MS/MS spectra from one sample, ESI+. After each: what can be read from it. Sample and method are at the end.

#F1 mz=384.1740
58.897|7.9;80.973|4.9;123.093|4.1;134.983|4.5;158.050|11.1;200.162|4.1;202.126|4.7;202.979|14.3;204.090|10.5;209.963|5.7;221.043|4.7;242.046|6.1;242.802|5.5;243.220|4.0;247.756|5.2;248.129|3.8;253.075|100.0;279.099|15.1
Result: Best ion formula, uncertain: C21H26N3O2S+. Some main peaks are unassigned, so the spectrum may be mixed. Elutes at 7.2 min.

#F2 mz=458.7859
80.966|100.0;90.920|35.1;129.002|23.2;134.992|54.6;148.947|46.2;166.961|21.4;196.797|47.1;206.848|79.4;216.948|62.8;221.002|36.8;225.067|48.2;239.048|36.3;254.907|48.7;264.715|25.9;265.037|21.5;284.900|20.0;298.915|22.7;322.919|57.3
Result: Reads as inorganic or metal-containing ion. Elutes at 7.3 min.

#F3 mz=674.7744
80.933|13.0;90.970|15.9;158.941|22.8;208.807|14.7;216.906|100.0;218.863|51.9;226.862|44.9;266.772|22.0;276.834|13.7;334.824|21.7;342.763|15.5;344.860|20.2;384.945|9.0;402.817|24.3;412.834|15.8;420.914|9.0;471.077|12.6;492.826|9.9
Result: Reads as inorganic or metal-containing ion. Elutes at 7.3 min.

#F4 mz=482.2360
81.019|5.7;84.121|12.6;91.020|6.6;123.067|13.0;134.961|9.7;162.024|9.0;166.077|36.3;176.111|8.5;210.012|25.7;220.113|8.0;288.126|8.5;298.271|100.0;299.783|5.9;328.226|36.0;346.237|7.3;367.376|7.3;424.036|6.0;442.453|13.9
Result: Best ion formula, uncertain: C22H37NNaO9+. Another ion of the same compound would help confirm this. Elutes at 7.3 min.

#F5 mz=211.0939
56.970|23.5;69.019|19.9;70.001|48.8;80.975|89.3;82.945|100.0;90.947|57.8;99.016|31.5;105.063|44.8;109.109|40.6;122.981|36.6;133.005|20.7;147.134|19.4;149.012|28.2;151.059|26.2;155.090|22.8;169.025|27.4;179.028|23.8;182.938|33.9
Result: Not annotated. Elutes at 7.3 min.

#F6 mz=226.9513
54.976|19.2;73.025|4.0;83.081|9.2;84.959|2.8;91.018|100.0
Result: Candidate ion formulas, none certain: C6H6BrF2O2+ (41% of fragment height). Elutes at 7.3 min.

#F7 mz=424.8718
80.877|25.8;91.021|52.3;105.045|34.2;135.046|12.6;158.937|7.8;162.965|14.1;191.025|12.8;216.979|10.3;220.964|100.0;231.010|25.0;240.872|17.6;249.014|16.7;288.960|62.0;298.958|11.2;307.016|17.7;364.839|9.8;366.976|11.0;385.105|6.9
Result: Reads as inorganic or metal-containing ion. Elutes at 7.3 min.

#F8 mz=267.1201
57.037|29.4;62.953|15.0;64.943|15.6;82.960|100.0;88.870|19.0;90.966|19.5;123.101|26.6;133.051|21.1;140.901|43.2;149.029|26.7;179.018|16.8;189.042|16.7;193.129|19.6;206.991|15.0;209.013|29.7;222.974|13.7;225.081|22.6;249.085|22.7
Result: Unknown. Elutes at 7.2 min.

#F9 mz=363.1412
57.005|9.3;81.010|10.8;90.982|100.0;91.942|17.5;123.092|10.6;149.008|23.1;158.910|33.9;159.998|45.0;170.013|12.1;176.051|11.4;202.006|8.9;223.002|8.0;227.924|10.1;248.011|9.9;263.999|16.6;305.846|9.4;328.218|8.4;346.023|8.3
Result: Best ion formula, uncertain: C17H24NaO7+. Another ion of the same compound would help confirm this. Some main peaks are unassigned, so the spectrum may be mixed. Elutes at 7.3 min.

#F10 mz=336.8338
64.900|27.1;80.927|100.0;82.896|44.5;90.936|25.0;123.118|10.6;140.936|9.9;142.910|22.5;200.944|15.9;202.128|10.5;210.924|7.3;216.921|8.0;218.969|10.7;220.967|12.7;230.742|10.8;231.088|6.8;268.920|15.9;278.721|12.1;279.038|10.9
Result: Reads as inorganic or metal-containing ion. Elutes at 7.3 min.

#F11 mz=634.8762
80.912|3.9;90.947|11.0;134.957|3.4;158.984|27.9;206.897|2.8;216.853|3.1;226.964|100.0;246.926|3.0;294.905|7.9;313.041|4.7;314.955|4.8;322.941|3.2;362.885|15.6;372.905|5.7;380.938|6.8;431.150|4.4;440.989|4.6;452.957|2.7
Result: Reads as inorganic or metal-containing ion. Elutes at 7.3 min.

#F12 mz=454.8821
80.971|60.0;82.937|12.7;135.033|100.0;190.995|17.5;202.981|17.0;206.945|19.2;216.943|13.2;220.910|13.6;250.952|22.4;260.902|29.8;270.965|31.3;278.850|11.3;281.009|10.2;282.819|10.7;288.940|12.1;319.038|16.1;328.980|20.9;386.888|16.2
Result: Reads as inorganic or metal-containing ion. Elutes at 7.3 min.

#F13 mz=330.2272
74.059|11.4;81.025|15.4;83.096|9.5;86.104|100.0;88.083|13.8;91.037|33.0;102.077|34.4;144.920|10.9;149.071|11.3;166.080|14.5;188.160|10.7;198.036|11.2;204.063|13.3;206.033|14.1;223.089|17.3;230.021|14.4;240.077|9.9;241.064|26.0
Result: Best ion formula, uncertain: C17H32NO5+. Some main peaks are unassigned, so the spectrum may be mixed. Elutes at 7.3 min.

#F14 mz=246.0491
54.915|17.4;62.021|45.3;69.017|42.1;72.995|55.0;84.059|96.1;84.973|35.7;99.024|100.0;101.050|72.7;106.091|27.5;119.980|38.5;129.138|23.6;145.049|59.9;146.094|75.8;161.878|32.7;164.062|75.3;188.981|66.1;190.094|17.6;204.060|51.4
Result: Not annotated. Elutes at 7.3 min.

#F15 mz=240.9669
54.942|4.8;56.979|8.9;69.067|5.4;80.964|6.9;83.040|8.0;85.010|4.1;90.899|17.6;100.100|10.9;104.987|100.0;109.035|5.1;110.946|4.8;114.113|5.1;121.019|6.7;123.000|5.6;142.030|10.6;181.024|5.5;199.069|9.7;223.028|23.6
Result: Likely salt cluster ion: C4H3O4F3Na3+. This scan alone may not settle the call. Elutes at 7.3 min.

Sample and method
Species: Homo sapiens
Mass spectrometer: Orbitrap Eclipse
Sample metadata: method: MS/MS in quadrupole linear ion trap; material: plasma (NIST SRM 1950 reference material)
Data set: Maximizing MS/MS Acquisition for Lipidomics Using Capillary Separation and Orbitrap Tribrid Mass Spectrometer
